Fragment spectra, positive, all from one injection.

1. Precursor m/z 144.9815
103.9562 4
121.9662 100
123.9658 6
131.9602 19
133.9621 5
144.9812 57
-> Reads as inorganic or metal-containing ion. Observed at 7.2 min.

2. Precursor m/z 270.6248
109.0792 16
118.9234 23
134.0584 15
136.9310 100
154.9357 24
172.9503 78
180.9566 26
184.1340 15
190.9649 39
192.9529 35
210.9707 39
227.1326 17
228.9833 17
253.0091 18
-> Reads as inorganic or metal-containing ion. This scan alone may not settle the call. Observed at 7.2 min.

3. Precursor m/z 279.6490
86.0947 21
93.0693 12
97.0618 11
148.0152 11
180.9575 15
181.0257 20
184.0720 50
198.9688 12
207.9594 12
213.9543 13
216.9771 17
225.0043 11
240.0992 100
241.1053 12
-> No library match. No formula scored well. Observed at 7.2 min.

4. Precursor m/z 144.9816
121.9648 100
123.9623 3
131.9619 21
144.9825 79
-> Reads as inorganic or metal-containing ion. Observed at 7.2 min.

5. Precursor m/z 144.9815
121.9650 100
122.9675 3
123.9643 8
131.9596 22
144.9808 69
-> Reads as inorganic or metal-containing ion. Observed at 7.2 min.

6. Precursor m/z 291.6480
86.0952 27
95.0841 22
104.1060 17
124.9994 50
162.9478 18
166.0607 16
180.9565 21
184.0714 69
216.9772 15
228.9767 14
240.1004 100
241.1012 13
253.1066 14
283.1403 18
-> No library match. No formula scored well. Observed at 7.2 min.

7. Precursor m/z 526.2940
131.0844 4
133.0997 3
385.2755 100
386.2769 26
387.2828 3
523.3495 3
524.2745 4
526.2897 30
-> The ion is C27H45NO7P+. This scan alone may not settle the call. Observed at 7.2 min.

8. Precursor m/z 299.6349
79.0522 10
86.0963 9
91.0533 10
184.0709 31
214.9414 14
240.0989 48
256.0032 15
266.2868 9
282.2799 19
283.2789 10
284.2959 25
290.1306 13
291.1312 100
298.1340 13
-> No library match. No formula scored well. By mass alone: 86.0963 C5H12N+. Observed at 7.3 min.

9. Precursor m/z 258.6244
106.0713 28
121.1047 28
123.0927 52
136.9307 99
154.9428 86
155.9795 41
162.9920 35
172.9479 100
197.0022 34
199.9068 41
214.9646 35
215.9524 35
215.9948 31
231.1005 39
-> Reads as inorganic or metal-containing ion. This scan alone may not settle the call. Observed at 7.3 min.

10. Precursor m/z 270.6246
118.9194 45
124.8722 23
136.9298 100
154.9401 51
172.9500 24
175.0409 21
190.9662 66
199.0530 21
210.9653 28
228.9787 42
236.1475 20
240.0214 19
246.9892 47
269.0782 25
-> Reads as inorganic or metal-containing ion. This scan alone may not settle the call. Observed at 7.3 min.

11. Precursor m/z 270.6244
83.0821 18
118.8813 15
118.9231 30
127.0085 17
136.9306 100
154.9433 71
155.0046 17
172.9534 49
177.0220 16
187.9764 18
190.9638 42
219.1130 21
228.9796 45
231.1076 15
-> Reads as inorganic or metal-containing ion. This scan alone may not settle the call. Observed at 7.3 min.

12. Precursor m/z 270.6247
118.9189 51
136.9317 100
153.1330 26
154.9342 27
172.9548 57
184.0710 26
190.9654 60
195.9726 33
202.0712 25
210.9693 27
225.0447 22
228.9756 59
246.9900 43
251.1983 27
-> Reads as inorganic or metal-containing ion. Observed at 7.3 min.

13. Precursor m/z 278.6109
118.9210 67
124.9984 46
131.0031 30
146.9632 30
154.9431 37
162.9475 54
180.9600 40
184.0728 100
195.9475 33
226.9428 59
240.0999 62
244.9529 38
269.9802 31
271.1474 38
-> Reads as inorganic or metal-containing ion. Observed at 7.3 min.

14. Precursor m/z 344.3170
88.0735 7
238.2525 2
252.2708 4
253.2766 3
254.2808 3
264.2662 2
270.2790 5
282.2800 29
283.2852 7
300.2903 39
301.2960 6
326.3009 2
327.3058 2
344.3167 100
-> The ion is C20H42NO3+. This scan alone may not settle the call. Observed at 7.4 min.

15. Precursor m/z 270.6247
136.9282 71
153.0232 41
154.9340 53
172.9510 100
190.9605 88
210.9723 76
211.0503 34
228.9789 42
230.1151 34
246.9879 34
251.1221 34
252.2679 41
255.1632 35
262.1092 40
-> Reads as inorganic or metal-containing ion. This scan alone may not settle the call. Observed at 7.4 min.

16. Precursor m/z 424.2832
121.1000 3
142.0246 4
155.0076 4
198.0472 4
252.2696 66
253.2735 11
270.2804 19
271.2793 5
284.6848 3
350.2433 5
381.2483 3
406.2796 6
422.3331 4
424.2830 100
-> Tentative composition C20H43NO6P+. This scan alone may not settle the call. Observed at 7.4 min.

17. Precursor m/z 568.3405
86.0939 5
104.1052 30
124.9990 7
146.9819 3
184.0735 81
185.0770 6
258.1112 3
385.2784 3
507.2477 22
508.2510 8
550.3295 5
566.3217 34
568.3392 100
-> The ion is C30H51NO7P+. This scan alone may not settle the call. Observed at 7.4 min.

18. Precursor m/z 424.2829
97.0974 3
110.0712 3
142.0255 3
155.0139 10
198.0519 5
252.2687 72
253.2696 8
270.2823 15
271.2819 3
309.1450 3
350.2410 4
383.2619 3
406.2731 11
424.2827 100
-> Tentative composition C20H43NO6P+. This scan alone may not settle the call. Observed at 7.4 min.

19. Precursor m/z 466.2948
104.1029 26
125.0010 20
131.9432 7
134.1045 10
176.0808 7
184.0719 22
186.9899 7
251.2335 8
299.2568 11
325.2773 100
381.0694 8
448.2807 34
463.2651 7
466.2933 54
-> Tentative composition C22H45NO7P+. Observed at 7.4 min.

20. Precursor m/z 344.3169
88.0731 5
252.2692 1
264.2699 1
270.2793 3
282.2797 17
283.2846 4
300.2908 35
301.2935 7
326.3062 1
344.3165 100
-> The ion is C20H42NO3+. This scan alone may not settle the call. Observed at 7.4 min.

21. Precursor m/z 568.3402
86.0944 6
104.1056 31
125.0005 7
184.0731 93 C5H15NO4P+
185.0768 5
507.2515 22
508.2552 4
550.3233 3
566.3218 28
568.3411 100 C30H51NO7P+ precursor
-> Tentatively the lipid LPC 22:6 (C30H50NO7P, [M+H]+). This scan alone may not settle the call. Observed at 7.4 min.

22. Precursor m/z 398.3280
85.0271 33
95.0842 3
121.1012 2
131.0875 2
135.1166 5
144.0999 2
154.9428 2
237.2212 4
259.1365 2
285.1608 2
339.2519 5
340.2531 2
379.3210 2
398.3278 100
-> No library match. No formula scored well. Losses from the precursor: C3H9N to 339.2519. By mass alone: 135.1166 C10H15+, 121.1012 C9H13+. Observed at 7.4 min.

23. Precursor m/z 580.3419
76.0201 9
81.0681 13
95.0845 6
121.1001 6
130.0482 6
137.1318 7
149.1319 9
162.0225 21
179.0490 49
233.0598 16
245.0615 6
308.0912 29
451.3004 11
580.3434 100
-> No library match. No formula scored well. By mass alone: 149.1319 C11H17+, 137.1318 C10H17+. Observed at 7.4 min.

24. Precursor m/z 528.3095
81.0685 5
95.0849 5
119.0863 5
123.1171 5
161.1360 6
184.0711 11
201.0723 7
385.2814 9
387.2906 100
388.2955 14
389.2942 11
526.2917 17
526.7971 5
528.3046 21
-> The ion is C27H47NO7P+. Observed at 7.4 min.

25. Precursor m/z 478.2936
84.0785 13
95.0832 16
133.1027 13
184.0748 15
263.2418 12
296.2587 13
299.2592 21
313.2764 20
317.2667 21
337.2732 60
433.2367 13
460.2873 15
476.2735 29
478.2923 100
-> Tentative composition C23H45NO7P+. Observed at 7.4 min.

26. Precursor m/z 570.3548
86.0942 4
104.1045 6
124.9994 9 C2H6O4P+
184.0732 100 C5H15NO4P+
185.0773 11
313.2722 9 C19H37O3+
568.3417 17
570.3539 51 C30H53NO7P+ precursor
-> Likely formula C30H52NO7P ([M+H]+, ion C30H53NO7P+). Likely class: Glycerophospholipids. Observed at 7.5 min.

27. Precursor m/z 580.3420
76.0193 5
81.0684 12
109.1005 4 C8H13+
137.1312 5 C10H17+
149.1311 10 C11H17+
162.0219 28 C5H8NO3S+
163.1467 4 C12H19+
179.0490 43 C13H7O+
181.0420 4 C8H9N2OS+
233.0589 13
308.0896 35
451.2947 10 C28H39N2O3+
505.3128 4
580.3419 100 C30H50N3O6S+ precursor
-> Tentatively CC(C)=CCCC(C)=CCCC(C)=CCCC(C)=CCSCC(NC(=O)CCC(N)C(=O)O)C(=O)NCC(=O)O or a related isomer (C30H49N3O6S, [M+H]+). Likely class: Carboxylic acids and derivatives. Observed at 7.5 min.
Ranked candidates for C30H49N3O6S [M+H]+: CC(C)=CCCC(C)=CCCC(C)=CCCC(C)=CCSCC(NC(=O)CCC(N)C(=O)O)C(=O)NCC(=O)O 0.63; CC(C)=CCCC(C)=CCCC(C)=CCCC(C)=CCNC(CCC(=O)NC(CS)C(=O)NCC(=O)O)C(=O)O 0.09; other 0.28

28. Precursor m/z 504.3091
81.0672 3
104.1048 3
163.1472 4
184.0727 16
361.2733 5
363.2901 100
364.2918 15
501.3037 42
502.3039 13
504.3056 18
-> The ion is C25H47NO7P+. Observed at 7.5 min.

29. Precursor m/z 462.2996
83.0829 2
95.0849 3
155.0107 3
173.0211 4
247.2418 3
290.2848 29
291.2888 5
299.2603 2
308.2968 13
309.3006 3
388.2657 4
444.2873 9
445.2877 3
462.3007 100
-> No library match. No formula scored well. Losses from the precursor: H2O to 444.2873. By mass alone: 95.0849 C7H11+. Observed at 7.5 min.

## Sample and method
Sample origin: Mus musculus
Instrument: maXis
Preparation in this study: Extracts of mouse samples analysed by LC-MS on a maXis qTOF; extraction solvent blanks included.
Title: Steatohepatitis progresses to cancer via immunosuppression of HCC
